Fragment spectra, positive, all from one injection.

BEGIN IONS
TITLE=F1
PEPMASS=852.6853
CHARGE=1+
184.053 999
566.491 27
792.666 128 C48H91NO5P+ (C2H4O2 lost)
793.660 85
END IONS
Likely the lipid PC O-42:4 (C50H94NO7P, [M+H]+). This scan alone may not settle the call. Estimated probability 0.76. Elutes at 23.9 min.

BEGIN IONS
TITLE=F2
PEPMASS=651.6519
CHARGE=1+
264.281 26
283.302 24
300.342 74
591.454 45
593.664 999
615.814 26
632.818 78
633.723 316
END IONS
Likely inorganic or metal-containing ion. Estimated probability 0.80. Elutes at 23.9 min.

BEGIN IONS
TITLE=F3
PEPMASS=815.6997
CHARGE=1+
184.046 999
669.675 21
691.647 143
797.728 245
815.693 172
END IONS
Ion formula probably C47H96N2O6P+. Some main peaks are unassigned, so the spectrum may be mixed. Elutes at 24.0 min.

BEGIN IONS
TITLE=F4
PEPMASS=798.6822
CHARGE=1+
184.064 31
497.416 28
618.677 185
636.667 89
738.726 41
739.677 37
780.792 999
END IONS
The ion is C47H92NO8+. This scan alone may not settle the call. Some main peaks are unassigned, so the spectrum may be mixed. Elutes at 24.0 min.

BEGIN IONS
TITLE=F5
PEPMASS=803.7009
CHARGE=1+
184.100 999 C12H12N2+•
785.831 101
END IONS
Likely formula C46H95N2O6P ([M+H]+, ion C46H96N2O6P+). Likely class: Sphingolipids. This scan alone may not settle the call. Estimated probability 0.84. Elutes at 24.1 min.

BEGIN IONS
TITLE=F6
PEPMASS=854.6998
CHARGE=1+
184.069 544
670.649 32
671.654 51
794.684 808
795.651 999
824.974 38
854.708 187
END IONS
Likely formula C50H96NO7P ([M+H]+, ion C50H97NO7P+). Elutes at 24.1 min.

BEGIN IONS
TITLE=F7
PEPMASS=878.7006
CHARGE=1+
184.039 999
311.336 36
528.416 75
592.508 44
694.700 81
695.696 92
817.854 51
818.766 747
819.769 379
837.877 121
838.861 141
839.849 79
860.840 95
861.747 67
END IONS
Ion formula probably C52H97NO7P+. This scan alone may not settle the call. Elutes at 24.1 min.

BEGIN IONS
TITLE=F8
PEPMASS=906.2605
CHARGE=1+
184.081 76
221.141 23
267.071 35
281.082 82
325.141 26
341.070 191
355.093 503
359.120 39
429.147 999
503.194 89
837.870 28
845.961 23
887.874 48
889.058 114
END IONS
Likely siloxane background ion. This scan alone may not settle the call. Estimated probability 0.93. Elutes at 24.2 min.

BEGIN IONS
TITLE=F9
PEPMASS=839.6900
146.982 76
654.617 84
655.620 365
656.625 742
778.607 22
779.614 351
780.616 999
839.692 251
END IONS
A weak lead: SM 42:1;O2, C47H95N2O6P, [M+Na]+. What was isolated is the M+2 isotope of that ion. Estimated probability 0.54. Elutes at 24.2 min.

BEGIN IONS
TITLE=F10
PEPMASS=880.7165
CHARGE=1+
184.039 999 C11H6NO2+
579.540 26
592.541 42 C34H75NO4P+
607.621 20
696.721 27
697.719 33
820.831 67
821.761 75
862.778 57
END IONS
Likely the lipid PC O-44:4 (C52H98NO7P, [M+H]+). This scan alone may not settle the call. Estimated probability 0.84. Elutes at 24.3 min.

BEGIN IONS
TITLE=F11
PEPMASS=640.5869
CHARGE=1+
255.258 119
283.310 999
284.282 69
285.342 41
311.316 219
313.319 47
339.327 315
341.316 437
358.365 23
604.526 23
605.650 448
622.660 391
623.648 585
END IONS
Ion formula probably C39H78NO5+. Some main peaks are unassigned, so the spectrum may be mixed. Elutes at 24.3 min.

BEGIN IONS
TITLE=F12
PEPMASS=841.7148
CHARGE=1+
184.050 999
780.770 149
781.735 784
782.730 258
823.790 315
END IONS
A weak lead: SM 44:1;O3, C49H99N2O7P, [M+H-H2O]+. Estimated probability 0.64. Elutes at 24.3 min.

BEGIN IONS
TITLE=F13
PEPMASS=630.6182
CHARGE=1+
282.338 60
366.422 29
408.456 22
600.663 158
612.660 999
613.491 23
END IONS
Likely inorganic or metal-containing ion. Estimated probability 0.80. Elutes at 24.4 min.

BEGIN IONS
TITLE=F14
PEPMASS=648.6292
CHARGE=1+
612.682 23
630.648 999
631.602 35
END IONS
Ion formula probably C42H82NO3+. Some main peaks are unassigned, so the spectrum may be mixed. Elutes at 24.5 min.

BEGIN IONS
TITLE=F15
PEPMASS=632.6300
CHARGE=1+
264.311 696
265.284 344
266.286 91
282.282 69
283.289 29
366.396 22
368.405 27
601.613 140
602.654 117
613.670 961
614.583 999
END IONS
Likely inorganic or metal-containing ion. This scan alone may not settle the call. Estimated probability 0.78. Elutes at 24.5 min.

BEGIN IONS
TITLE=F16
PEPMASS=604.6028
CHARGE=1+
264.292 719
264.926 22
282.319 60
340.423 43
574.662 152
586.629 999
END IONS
Ion formula probably C40H78NO2+. This scan alone may not settle the call. Some main peaks are unassigned, so the spectrum may be mixed. Elutes at 24.5 min.

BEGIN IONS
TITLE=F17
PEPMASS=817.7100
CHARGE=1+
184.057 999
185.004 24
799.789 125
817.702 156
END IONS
Ion formula probably C47H96N2O6P+. What was isolated is the M+2 isotope of that ion. Elutes at 24.5 min.

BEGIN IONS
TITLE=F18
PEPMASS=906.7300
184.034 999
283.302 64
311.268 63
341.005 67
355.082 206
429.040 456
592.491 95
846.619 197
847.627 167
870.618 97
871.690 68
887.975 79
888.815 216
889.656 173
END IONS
Ion formula probably C54H101NO7P+. This scan alone may not settle the call. Elutes at 24.5 min.

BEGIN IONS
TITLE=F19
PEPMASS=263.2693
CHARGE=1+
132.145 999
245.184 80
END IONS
Ion formula probably C14H35N2O2+. This scan alone may not settle the call. Some main peaks are unassigned, so the spectrum may be mixed. Elutes at 24.5 min.

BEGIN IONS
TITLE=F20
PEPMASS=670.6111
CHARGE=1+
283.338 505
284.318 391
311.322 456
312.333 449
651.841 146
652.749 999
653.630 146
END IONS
Ion formula probably C42H81NNaO3+. Another ion of the same compound would help confirm this. Elutes at 24.7 min.

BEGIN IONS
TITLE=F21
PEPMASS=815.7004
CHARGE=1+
184.029 999 C8H9O3P+•
653.766 50
755.681 33
797.803 279
798.634 20
END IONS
A weak lead: SM 42:1;O2, C47H95N2O6P, [M+H]+. This scan alone may not settle the call. Estimated probability 0.68. Elutes at 24.7 min.

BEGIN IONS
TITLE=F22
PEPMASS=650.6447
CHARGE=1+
95.085 29
264.269 46 C18H34N+
265.253 24
266.285 173 C18H36N+
268.300 34
282.280 53 C18H36NO+
284.296 346 C18H38NO+
300.290 78 C18H38NO2+
302.306 79 C18H40NO2+
366.374 30
368.389 24
614.625 71 C42H80NO+ (2 H2O lost)
632.636 999 C42H82NO2+ (H2O lost)
650.646 268 C42H84NO3+ (precursor)
END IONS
A weak lead: Cer 42:1;O2, C42H83NO3, [M+H]+. Estimated probability 0.67. Elutes at 24.8 min.

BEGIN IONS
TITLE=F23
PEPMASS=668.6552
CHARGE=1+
252.270 40
264.269 337 C18H34N+
265.254 109 C18H33O+
282.280 519 C18H36NO+
283.264 980 C18H35O2+
284.267 96
300.291 521 C18H38NO2+
311.295 999 C20H39O2+
312.299 160
318.301 239 C18H40NO3+
368.390 157 C24H50NO+
632.636 186 C42H82NO2+ (2 H2O lost)
650.646 999 C42H84NO3+ (H2O lost)
651.651 146
END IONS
Likely the lipid Cer 42:0;O3 (C42H85NO4, [M+H]+). Estimated probability 0.75. Elutes at 24.9 min.

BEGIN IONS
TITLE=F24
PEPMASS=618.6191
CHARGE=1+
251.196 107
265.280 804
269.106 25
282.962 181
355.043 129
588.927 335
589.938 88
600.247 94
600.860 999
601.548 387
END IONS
The ion is C41H80NO2+. This scan alone may not settle the call. Some main peaks are unassigned, so the spectrum may be mixed. Elutes at 24.9 min.

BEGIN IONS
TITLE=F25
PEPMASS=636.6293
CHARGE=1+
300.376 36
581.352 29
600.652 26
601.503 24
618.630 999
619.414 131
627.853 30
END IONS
The ion is C41H82NO3+. This scan alone may not settle the call. Some main peaks are unassigned, so the spectrum may be mixed. Elutes at 24.9 min.

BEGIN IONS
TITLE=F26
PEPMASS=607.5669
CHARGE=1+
95.086 320 C7H11+
96.089 13
97.101 170 C7H13+
109.101 237 C8H13+
111.117 102 C8H15+
123.117 151 C9H15+
125.133 25 C9H17+
137.133 83 C10H17+
151.149 33 C11H19+
165.165 16 C12H21+
249.258 44 C18H33+
267.269 156 C18H35O+
268.273 22
607.567 999 C39H75O4+ (precursor)
END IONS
The ion is C39H75O4+. Likely class: Glycerolipids. Estimated probability 1.00. Elutes at 25.0 min.

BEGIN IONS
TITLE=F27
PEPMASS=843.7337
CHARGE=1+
184.016 999 C7H7NO3P+
825.735 338
END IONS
Likely the lipid SM 44:1;O2 (C49H99N2O6P, [M+H]+). This scan alone may not settle the call. Estimated probability 0.77. Elutes at 25.1 min.

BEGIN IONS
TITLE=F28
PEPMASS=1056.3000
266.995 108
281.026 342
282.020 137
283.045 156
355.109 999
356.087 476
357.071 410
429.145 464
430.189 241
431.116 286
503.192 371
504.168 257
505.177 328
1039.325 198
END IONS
Likely siloxane background ion. This scan alone may not settle the call. Estimated probability 0.93. Elutes at 25.1 min.

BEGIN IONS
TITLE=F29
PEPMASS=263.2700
104.992 43
132.139 999 C7H18NO+
END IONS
Ion formula probably C14H35N2O2+. Estimated probability 0.74. Elutes at 25.1 min.

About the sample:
Instrument: LTQ Velos ETD
Run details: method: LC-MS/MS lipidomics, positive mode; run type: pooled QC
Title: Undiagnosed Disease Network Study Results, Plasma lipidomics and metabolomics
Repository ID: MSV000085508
